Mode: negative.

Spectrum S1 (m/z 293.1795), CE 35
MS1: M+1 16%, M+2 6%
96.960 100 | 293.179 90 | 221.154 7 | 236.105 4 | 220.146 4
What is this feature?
[M-H]- of C14H30O4S; a weak lead is Myristyl sulfate, CCCCCCCCCCCCCCOS(=O)(=O)O or something close to it. Estimated probability 0.50. Elutes at 11.3 min.
Candidates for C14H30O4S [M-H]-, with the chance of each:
- Myristyl sulfate, CCCCCCCCCCCCCCOS(=O)(=O)O: 50%
- sodium-tetradecyl-sulfate, CCCCC(CC)CCC(CC(C)C)OS(=O)(=O)O: 11%
- other: 39%
Peak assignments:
- m/z 293.179 C14H29O4S- (precursor)
- m/z 221.154 C14H21O2-
- m/z 96.960 HO4S-

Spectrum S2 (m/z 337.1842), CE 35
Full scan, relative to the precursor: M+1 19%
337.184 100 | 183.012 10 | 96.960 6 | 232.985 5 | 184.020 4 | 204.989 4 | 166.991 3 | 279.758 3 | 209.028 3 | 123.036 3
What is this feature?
Tentative composition C19H29O3S-. This scan alone may not settle the call. Elutes at 11.3 min.

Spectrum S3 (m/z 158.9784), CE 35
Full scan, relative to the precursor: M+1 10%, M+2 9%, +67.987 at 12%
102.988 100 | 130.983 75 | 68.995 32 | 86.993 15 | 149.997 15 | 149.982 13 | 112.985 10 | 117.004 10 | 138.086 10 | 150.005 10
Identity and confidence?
Reads as magnesium adduct ion (MgC3H3O6-). Estimated probability 0.86. Elutes at 11.3 min.

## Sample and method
Source: Vibrio cholerae
Mass spectrometer: Thermo Fusion Orbitrap
Material: bacterial cells
Method: rp neg
Strain: N16961 background
Sample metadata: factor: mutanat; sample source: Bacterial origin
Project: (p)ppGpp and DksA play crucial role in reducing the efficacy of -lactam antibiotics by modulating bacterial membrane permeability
